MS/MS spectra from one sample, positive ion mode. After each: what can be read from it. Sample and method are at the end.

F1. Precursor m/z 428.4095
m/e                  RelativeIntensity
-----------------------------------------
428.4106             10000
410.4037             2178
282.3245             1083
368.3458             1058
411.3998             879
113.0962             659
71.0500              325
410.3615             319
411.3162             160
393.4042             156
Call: Ion formula probably C26H54NO3+. RT = 5.9 min

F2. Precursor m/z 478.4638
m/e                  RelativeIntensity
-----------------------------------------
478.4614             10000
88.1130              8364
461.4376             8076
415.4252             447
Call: Neutral losses: NH3 to 461.4376. By mass alone: 88.1130 C5H14N+. RT = 6.1 min

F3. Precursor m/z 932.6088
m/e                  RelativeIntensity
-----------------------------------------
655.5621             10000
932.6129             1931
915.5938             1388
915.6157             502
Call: Tentatively the lipid PI 40:5 (C49H85O13P, [M+NH4]+). What was isolated is the M+2 isotope of that ion. Confidence 0.64. RT = 6.4 min

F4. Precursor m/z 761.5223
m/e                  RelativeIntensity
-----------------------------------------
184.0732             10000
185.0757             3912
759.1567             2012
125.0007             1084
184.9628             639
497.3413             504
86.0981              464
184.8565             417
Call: Probably SM 38:8;O3, C43H73N2O7P, as [M+H]+. Confidence 0.75. RT = 6.7 min.
Fragment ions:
  184.0732: C5H15NO4P+
  125.0007: C2H6O4P+

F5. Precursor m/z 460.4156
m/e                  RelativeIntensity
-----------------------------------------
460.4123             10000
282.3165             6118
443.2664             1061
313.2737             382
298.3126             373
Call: Ion formula probably C30H54NO2+. Confidence 0.51. RT = 7.0 min.
Fragment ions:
  460.4123: C30H54NO2+ (precursor)
  282.3165: C19H40N+
Ranked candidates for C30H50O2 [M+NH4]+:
  Betulin, C=C(C)C1CCC2(CO)CCC3(C)C(CCC4C5(C)CCC(O)C(C)(C)C5CCC43C)C12 (27%)
  none of these (73%)

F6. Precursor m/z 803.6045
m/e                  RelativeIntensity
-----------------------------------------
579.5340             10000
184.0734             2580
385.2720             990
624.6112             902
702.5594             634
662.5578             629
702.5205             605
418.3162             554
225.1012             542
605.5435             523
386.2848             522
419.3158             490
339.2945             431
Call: Ion formula probably C46H84NaO9+. This ion alone may not settle the call. Confidence 0.72. RT = 7.3 min.
Fragment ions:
  184.0734: C9H12O4+•

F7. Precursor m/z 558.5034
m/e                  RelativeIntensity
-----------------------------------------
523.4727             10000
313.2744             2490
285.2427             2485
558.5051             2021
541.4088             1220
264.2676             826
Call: Ion formula probably C33H68NO5+. RT = 7.4 min.
Fragment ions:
  558.5051: C33H68NO5+ (precursor)
  523.4727: C33H63O4+ (loss of H2O + NH3)
  313.2744: C19H37O3+
  285.2427: C17H33O3+
  264.2676: C18H34N+

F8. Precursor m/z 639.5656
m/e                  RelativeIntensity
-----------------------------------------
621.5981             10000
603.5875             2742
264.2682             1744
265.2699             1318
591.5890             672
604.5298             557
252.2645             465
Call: Ion formula probably C38H75N2O5+. This ion alone may not settle the call. Some main peaks are unassigned, so the spectrum may be mixed. RT = 7.7 min

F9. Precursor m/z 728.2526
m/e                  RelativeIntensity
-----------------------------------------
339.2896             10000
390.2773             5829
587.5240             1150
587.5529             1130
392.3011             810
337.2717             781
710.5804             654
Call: Ranked ion formulas (unconfirmed): C34H43NNaO15+, score 0.15. RT = 7.7 min

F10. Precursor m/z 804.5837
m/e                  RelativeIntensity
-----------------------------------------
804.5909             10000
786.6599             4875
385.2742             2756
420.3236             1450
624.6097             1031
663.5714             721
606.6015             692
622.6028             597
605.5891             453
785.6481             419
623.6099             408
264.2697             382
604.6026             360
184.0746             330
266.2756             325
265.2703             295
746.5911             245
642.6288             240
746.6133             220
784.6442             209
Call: The ion is C47H83NO7P+. RT = 7.7 min

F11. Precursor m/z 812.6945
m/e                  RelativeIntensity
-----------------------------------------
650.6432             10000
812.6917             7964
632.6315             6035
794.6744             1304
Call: Neutral losses: C6H10O5 to 650.6432, C6H12O6 to 632.6315. RT = 8.1 min

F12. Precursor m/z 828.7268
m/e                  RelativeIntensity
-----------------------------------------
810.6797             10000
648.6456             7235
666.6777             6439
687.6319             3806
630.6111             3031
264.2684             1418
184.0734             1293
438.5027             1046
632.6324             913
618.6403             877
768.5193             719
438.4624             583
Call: The ion is C49H98NO8+. Likely class: Sphingolipids. Confidence 0.92. RT = 8.8 min.
Fragment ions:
  666.6777: C43H88NO3+
  648.6456: C46H82N+
  632.6324: C42H82NO2+
  438.5027: C30H64N+
  264.2684: C18H34N+
  184.0734: C9H12O4+•

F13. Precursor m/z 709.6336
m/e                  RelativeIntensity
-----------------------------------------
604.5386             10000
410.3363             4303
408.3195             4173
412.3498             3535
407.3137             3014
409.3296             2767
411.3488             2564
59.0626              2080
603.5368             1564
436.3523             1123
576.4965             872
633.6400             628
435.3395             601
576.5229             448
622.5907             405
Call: Ion formula probably C44H85O6+. This ion alone may not settle the call. RT = 8.9 min

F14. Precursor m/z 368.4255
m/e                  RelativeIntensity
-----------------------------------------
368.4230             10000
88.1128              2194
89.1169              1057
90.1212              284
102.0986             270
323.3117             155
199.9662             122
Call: Ion formula probably C25H54N+. Confidence 0.58. RT = 9.1 min.
Fragment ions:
  368.4230: C25H54N+ (precursor)
  88.1128: C5H14N+
Ranked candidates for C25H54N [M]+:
  icosyl-dimethyl-propylazanium, CCCCCCCCCCCCCCCCCCCC[N+](C)(C)CCC (30%)
  none of these (70%)

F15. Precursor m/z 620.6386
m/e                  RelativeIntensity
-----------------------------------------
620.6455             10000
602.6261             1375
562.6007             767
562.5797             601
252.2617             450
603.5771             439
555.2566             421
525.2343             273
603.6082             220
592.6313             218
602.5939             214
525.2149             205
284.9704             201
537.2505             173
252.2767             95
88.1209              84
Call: Reads as inorganic or metal-containing ion. Confidence 0.65. RT = 9.2 min

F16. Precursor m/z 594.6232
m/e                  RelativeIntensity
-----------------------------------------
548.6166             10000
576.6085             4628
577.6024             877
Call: Reads as inorganic or metal-containing ion. Confidence 0.65. RT = 9.8 min

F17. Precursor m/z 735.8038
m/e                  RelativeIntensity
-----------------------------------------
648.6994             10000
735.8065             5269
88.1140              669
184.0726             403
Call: Ranked ion formulas (unconfirmed): C49H103N2O+, score 0.12. RT = 10.2 min

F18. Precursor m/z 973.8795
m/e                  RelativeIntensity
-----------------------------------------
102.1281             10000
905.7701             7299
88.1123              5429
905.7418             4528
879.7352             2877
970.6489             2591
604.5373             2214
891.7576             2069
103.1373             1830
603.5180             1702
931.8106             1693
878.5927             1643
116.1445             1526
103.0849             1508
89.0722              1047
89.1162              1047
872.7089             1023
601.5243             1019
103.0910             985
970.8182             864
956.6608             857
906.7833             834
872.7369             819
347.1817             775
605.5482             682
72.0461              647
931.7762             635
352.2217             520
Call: By mass alone: 102.1281 C6H16N+, 88.1123 C5H14N+. RT = 10.5 min

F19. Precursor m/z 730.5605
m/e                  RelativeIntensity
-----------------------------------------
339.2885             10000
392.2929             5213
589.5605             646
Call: Ranked ion formulas (unconfirmed): C44H76NO7+, score 0.81. If right, neutral C44H75NO7, [M+H]+. If C44H76NO7+: assigned ions: 392.2929 C27H38NO+, 339.2885 C21H39O3+. RT = 11.0 min

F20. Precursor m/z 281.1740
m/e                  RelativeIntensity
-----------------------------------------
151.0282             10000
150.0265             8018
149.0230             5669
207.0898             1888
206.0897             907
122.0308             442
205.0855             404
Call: Ion formula probably C16H25O4+. This spectrum alone may not be enough to confirm it. Some main peaks are unassigned, so the spectrum may be mixed. RT = 11.5 min

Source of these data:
Sample origin: Mus musculus
Run details: treatment: high-fat diet; time: 16 weeks of age; strain: C57BL/6; material: dorsal root ganglia
Study: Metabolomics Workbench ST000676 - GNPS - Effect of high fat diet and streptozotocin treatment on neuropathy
